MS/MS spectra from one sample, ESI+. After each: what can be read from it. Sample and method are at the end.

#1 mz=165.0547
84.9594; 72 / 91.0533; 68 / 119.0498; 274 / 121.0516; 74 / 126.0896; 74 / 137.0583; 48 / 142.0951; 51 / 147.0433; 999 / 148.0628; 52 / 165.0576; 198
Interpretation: Composition C9H9O3+; not identified further. Likely class: Cinnamic acids and derivatives. This scan alone may not settle the call. (p = 0.98). Retention time: 145 s.
Assigned peaks: m/z 91.0533 C7H7+ (C2H2O3 lost) | m/z 119.0498 C8H7O+ (CH2O2 lost) | m/z 137.0583 C8H9O2+ (CO lost) | m/z 147.0433 C9H7O2+ (H2O lost)

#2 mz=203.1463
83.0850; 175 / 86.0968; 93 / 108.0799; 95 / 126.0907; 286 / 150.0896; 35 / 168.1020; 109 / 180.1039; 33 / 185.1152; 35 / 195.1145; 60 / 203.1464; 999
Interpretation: Small ions: 83.0850 C6H11+. Retention time: 147 s.

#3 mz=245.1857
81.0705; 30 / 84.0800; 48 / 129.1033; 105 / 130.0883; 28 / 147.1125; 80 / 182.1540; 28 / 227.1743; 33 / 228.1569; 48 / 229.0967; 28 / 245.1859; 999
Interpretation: Ion C12H25N2O3+, likely [M+H]+ of C12H24N2O3; structure open. Retention time: 81 s.

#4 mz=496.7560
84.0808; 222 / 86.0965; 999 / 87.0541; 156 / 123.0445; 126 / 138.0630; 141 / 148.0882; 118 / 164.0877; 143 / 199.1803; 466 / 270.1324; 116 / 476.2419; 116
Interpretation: Small ions: 123.0445 C7H7O2+, 87.0541 C3H7N2O+, 86.0965 C5H12N+, 84.0808 C5H10N+. Retention time: 145 s.

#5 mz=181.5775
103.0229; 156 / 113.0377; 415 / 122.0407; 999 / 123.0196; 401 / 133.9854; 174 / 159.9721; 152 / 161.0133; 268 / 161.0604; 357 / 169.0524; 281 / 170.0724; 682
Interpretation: Unknown. Retention time: 105 s.

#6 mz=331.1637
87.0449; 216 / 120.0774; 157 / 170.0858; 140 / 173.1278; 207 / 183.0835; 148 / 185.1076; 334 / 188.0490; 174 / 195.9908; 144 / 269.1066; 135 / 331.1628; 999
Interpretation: Small ions: 87.0449 C4H7O2+. Retention time: 123 s.

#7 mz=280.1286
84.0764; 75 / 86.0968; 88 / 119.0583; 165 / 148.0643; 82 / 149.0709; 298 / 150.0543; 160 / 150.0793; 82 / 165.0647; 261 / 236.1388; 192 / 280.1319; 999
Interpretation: Precursor loses CO2 to 236.1388. Tentative formulas, best first: C13H18N3O4+ (68% of fragment height). If right, neutral C13H17N3O4, [M+H]+. If C13H18N3O4+: peaks explained: 236.1388 C12H18N3O2+, 165.0647 C8H9N2O2+, 150.0543 C8H8NO2+, 149.0709 C8H9N2O+, 86.0968 C5H12N+. Retention time: 130 s.

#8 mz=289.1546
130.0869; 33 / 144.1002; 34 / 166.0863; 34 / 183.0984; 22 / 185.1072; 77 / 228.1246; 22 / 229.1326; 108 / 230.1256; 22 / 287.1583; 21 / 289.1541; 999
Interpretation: Ion C16H21N2O3+, likely [M+H]+ of C16H20N2O3; structure open. Retention time: 75 s.

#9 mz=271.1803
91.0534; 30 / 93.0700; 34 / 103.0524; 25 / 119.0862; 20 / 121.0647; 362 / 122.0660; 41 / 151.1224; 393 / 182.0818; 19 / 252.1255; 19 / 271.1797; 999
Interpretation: Ion C17H23N2O+, likely [M+H]+ of C17H22N2O; structure open. (p = 0.85). Retention time: 150 s.
Assigned peaks: m/z 91.0534 C7H7+ | m/z 93.0700 C7H9+ | m/z 119.0862 C9H11+ | m/z 121.0647 C8H9O+ | m/z 151.1224 C9H15N2+ | m/z 271.1797 C17H23N2O+ (precursor)

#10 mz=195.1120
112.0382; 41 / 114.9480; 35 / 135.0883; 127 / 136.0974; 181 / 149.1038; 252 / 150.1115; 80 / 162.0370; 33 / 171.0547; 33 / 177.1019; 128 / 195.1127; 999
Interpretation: Best ion formula, uncertain: C10H15N2O2+. This scan alone may not settle the call. Retention time: 130 s.

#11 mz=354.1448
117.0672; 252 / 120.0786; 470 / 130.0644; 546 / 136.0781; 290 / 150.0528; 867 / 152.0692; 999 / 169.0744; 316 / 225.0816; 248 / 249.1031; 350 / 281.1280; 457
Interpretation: Small ions: 130.0644 C9H8N+. Retention time: 143 s.

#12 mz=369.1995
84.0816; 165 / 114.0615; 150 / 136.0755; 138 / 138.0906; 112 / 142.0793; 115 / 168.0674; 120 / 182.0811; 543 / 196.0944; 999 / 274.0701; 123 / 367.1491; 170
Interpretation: Tentatively N-acetyl-l-leucine, CC(=O)NC(CC(C)C)C(=O)O or a related isomer (C8H15NO3, [2M+Na]+). Likely class: Carboxylic acids and derivatives. This ion alone may not settle the call. (p = 0.54). Retention time: 132 s.
Assigned peaks: m/z 84.0816 C5H10N+ | m/z 136.0755 C8H10NO+ | m/z 138.0906 C8H12NO+ | m/z 168.0674 C11H8N2+• | m/z 182.0811 C9H12NO3+ | m/z 196.0944 C8H15NNaO3+

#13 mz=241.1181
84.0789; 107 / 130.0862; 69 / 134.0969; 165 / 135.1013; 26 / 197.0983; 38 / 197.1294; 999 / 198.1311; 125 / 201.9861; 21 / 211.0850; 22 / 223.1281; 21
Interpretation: Best ion formula, uncertain: C11H17N2O4+. This scan alone may not settle the call. Retention time: 74 s.

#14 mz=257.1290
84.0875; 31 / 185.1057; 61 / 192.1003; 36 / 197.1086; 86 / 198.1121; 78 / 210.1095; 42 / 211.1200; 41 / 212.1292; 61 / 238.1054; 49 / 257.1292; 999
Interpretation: Best ion formula, uncertain: C15H17N2O2+. Retention time: 137 s.

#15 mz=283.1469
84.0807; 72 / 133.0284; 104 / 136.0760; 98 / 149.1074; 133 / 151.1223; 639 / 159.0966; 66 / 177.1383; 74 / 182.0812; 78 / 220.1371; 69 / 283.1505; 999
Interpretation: Small ions: 151.1223 C9H15N2+, 136.0760 C8H10NO+, 84.0807 C5H10N+. Tentative formulas, best first: C14H23N2O2S+ (58% of fragment height). Retention time: 144 s.

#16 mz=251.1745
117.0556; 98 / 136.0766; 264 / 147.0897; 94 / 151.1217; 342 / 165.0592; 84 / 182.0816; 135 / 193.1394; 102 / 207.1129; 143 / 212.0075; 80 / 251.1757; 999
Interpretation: Best ion formula, uncertain: C14H23N2O2+. Retention time: 143 s.

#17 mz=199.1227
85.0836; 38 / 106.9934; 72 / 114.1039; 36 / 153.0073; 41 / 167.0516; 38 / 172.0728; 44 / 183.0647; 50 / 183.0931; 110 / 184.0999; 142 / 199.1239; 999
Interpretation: Ion C13H15N2+, likely [M+H]+ of C13H14N2; structure open. Retention time: 127 s.

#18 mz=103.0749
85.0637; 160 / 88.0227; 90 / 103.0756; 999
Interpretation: Best ion formula, uncertain: C5H11O2+. This scan alone may not settle the call. (p = 0.88). Retention time: 139 s.
Structure candidates for C5H10O2 [M+H]+, most likely first: 3-methoxycyclobutan-1-ol, COC1CC(O)C1 0.06 | Methyl butyrate, CCCC(=O)OC 0.05 | isovalerate, CC(C)CC(=O)O 0.04 | 3,3-dimethylcyclopropane-1,2-diol, CC1(C)C(O)C1O (in silico) 0.03 | something else 0.82
Assigned peaks: m/z 85.0637 C5H9O+ (H2O lost) | m/z 103.0756 C5H11O2+ (precursor)

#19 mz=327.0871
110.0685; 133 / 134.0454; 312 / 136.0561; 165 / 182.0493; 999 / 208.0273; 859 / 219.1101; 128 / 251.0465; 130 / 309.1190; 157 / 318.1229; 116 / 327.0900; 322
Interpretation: Best ion formula, uncertain: C11H15N6O4S+. (p = 0.58). Retention time: 141 s.
Structure candidates for C11H14N6O4S [M+H]+, most likely first: CSc1nc(NC(=O)NC(C(=O)O)C(C)O)c2[nH]cnc2n1 0.39 | something else 0.61
Assigned peaks: m/z 182.0493 C6H8N5S+ | m/z 208.0273 C7H6N5OS+ | m/z 219.1101 C10H13N5O+• | m/z 327.0900 C11H15N6O4S+ (precursor)

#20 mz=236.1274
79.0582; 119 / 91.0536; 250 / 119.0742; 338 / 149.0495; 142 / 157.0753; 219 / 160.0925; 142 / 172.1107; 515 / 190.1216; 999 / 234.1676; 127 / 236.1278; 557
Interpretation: Ion C13H18NO3+, likely [M+H]+ of C13H17NO3; structure open. (p = 0.79). Retention time: 57 s.
Assigned peaks: m/z 91.0536 C7H7+ | m/z 172.1107 C12H14N+ (CH2O2 + H2O lost) | m/z 190.1216 C12H16NO+ (CH2O2 lost) | m/z 236.1278 C13H18NO3+ (precursor)

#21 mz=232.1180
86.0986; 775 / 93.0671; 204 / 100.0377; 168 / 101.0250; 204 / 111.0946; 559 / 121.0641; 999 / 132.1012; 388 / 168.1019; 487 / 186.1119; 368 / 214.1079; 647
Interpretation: Tentatively 2-(3-carboxypropanoylamino)-3-methylpentanoic acid, CCC(C)C(NC(=O)CCC(=O)O)C(=O)O or a related isomer (C10H17NO5, [M+H]+). Likely class: Carboxylic acids and derivatives. (p = 0.58). Retention time: 142 s.
Structure candidates for C10H17NO5 [M+H]+, most likely first: 2-(3-carboxypropanoylamino)-3-methylpentanoic acid, CCC(C)C(NC(=O)CCC(=O)O)C(=O)O 0.45 | N-succinyl-leucine, CC(C)CC(NC(=O)CCC(=O)O)C(=O)O 0.22 | something else 0.33
Assigned peaks: m/z 121.0641 C8H9O+ | m/z 132.1012 C6H14NO2+ | m/z 168.1019 C9H14NO2+ (CH2O2 + H2O lost) | m/z 186.1119 C9H16NO3+ (CH2O2 lost) | m/z 214.1079 C10H16NO4+ (H2O lost)

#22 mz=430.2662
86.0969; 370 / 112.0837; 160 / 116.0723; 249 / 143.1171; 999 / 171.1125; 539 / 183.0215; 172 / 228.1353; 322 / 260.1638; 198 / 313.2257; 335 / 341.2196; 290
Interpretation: Best ion formula, uncertain: C19H36N5O6+. (p = 0.55). Retention time: 136 s.
Assigned peaks: m/z 86.0969 C5H12N+ | m/z 143.1171 C7H15N2O+ | m/z 171.1125 C8H15N2O2+ | m/z 260.1638 C16H22NO2+

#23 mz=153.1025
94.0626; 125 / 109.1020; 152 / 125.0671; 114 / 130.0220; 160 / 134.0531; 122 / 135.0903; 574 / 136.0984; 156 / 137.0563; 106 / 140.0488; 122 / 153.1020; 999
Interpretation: Ion C8H13N2O+, likely [M+H]+ of C8H12N2O; structure open. Retention time: 62 s.

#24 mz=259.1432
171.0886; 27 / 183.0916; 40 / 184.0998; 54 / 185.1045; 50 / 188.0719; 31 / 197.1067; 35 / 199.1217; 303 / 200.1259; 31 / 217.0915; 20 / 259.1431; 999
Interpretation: Ion C15H19N2O2+, likely [M+H]+ of C15H18N2O2; structure open. (p = 0.79). Retention time: 72 s.
Assigned peaks: m/z 183.0916 C12H11N2+ (C3H8O2 lost) | m/z 184.0998 C12H12N2+• | m/z 197.1067 C13H13N2+ (C2H6O2 lost) | m/z 199.1217 C13H15N2+ (C2H4O2 lost) | m/z 259.1431 C15H19N2O2+ (precursor)

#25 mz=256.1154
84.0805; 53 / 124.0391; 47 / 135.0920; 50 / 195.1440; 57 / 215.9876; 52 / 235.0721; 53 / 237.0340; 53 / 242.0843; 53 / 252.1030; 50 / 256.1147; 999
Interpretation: Best ion formula, uncertain: C10H19NNaO5+. This ion alone may not settle the call. Retention time: 93 s.

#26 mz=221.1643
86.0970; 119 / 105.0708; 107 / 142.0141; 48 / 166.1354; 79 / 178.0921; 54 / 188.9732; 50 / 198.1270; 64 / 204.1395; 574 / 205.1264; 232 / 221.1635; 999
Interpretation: Ion C13H21N2O+, likely [M+H]+ of C13H20N2O; structure open. Retention time: 95 s.

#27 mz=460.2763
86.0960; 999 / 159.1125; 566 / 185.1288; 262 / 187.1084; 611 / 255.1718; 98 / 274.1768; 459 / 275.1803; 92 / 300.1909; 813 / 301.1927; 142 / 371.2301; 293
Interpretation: Ion C20H38N5O7+, likely [M+H]+ of C20H37N5O7; structure open. Likely class: Carboxylic acids and derivatives. (p = 0.89). Retention time: 134 s.
Structure candidates for C20H37N5O7 [M+H]+, most likely first: CCC(C)C(NC(=O)C(NC(=O)C(N)CO)C(C)C)C(=O)NC(C)C(=O)NC(C)C(=O)O (in silico) 0.11 | something else 0.89
Assigned peaks: m/z 86.0960 C5H12N+ | m/z 159.1125 C7H15N2O2+ | m/z 185.1288 C9H17N2O2+ | m/z 187.1084 C8H15N2O3+ | m/z 300.1909 C14H26N3O4+

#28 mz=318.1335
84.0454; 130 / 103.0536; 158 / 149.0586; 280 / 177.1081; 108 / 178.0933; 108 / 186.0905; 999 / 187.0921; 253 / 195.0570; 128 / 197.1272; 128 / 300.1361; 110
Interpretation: Ion C17H20NO5+, likely [M+H]+ of C17H19NO5; structure open. Retention time: 145 s.

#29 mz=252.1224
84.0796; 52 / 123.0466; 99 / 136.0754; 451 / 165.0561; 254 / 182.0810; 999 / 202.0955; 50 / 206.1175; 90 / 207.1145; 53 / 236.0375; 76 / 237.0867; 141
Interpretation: [M+H]+ of C13H17NO4; best candidate, uncertain: Tyr-C4:0, CCCC(=O)NC(Cc1ccc(O)cc1)C(=O)O. Likely class: Carboxylic acids and derivatives. (p = 0.54). Retention time: 145 s.
Structure candidates for C13H17NO4 [M+H]+, most likely first: Tyr-C4:0, CCCC(=O)NC(Cc1ccc(O)cc1)C(=O)O 0.54 | CC(C)C(=O)NC(Cc1ccc(O)cc1)C(=O)O 0.06 | something else 0.40
Assigned peaks: m/z 84.0796 C5H10N+ | m/z 136.0754 C8H10NO+ | m/z 165.0561 C12H7N+• | m/z 182.0810 C9H12NO3+ (C4H6O lost) | m/z 206.1175 C12H16NO2+ (CH2O2 lost)

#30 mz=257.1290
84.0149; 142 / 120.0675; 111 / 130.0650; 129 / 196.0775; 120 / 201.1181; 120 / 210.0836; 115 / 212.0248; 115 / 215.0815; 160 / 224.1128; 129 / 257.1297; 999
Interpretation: Best ion formula, uncertain: C15H17N2O2+. Retention time: 117 s.

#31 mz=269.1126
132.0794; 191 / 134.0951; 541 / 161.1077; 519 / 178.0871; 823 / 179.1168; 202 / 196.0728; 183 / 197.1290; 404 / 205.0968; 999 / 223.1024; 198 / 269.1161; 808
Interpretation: Precursor loses CH2O2 + H2O to 205.0968. Tentative formulas, best first: C12H17N2O5+ (66% of fragment height). If right, neutral C12H16N2O5, [M+H]+. If C12H17N2O5+: fragment formulas: 205.0968 C11H13N2O2+, 197.1290 C10H17N2O2+, 179.1168 C10H15N2O+, 178.0871 C10H12NO2+, 161.1077 C10H13N2+, 134.0951 C9H12N+, 132.0794 C9H10N+. Retention time: 85 s.

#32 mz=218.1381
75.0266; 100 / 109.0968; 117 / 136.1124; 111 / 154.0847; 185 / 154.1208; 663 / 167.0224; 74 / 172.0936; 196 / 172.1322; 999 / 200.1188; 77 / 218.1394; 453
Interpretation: Composition C10H20NO4+; not identified further. Retention time: 58 s.

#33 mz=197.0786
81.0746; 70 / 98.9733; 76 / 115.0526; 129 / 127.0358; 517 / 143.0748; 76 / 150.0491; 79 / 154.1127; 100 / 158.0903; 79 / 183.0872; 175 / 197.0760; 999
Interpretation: Unknown. Retention time: 128 s.

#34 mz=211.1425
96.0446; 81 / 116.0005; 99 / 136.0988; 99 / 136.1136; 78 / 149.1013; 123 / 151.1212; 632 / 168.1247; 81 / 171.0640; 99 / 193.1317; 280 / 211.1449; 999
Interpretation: Best ion formula, uncertain: C11H19N2O2+. This scan alone may not settle the call. Retention time: 67 s.

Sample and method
Organism: Homo sapiens
Mass spectrometer: maXis
Method: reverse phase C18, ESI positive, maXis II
Extract: methanol-water (1:1)
Clinical group: healthy
Material: feces
Dataset: twin study
